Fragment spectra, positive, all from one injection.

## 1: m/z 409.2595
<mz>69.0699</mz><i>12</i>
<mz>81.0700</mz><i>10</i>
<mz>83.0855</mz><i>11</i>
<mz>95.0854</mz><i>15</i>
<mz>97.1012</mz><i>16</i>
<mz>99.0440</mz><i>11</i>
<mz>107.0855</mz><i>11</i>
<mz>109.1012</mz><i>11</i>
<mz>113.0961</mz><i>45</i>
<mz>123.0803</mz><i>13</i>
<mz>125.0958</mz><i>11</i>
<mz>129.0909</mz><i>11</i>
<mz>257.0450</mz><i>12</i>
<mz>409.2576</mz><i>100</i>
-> Formula candidates: C23H37O6+ (91% of fragment height). Assuming C23H37O6+: main product ions: 129.0909 C7H13O2+, 125.0958 C8H13O+, 123.0803 C8H11O+, 113.0961 C7H13O+, 109.1012 C8H13+, 107.0855 C8H11+, 99.0440 C5H7O2+, 97.1012 C7H13+, 95.0854 C7H11+, 83.0855 C6H11+, 81.0700 C6H9+, 69.0699 C5H9+. Observed at 5.5 min.

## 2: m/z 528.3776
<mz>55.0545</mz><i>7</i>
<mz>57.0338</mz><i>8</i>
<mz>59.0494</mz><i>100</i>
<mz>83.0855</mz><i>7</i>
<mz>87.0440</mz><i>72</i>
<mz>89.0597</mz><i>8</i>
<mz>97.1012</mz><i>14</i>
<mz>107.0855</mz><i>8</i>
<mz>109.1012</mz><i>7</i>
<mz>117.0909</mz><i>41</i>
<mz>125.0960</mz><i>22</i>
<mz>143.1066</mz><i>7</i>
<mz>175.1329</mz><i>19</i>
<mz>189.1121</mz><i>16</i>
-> Small ions: 143.1066 C8H15O2+, 125.0960 C8H13O+, 117.0909 C6H13O2+, 109.1012 C8H13+, 107.0855 C8H11+, 97.1012 C7H13+, 89.0597 C4H9O2+, 87.0440 C4H7O2+, 83.0855 C6H11+, 59.0494 C3H7O+, 57.0338 C3H5O+, 55.0545 C4H7+. Observed at 5.5 min.

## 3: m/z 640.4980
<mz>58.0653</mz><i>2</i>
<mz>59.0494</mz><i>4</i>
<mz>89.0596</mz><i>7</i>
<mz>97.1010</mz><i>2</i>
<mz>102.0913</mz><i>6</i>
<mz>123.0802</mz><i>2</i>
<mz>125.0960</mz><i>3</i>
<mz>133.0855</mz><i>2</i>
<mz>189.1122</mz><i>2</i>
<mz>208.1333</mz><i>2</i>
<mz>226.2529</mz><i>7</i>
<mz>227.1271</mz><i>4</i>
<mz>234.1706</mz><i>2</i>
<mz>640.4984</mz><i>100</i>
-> Formula candidates: C33H70NO10+ (96% of fragment height). Small ions: 133.0855 C6H13O3+, 125.0960 C8H13O+, 123.0802 C8H11O+, 102.0913 C5H12NO+, 97.1010 C7H13+, 89.0596 C4H9O2+, 59.0494 C3H7O+, 58.0653 C3H8N+. Possible markers: 133.0855 (polyethylene glycol unit), 89.0596 (polyethylene glycol unit). Observed at 5.4 min.

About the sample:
Source given for the study: built environment
MS platform: Q Exactive
Extract: 50% ethanol
Surface location: floor_office
Method: C18 positive ESI Q Exactive Plus
Material: cloth surface swab
Setting: research building
Title: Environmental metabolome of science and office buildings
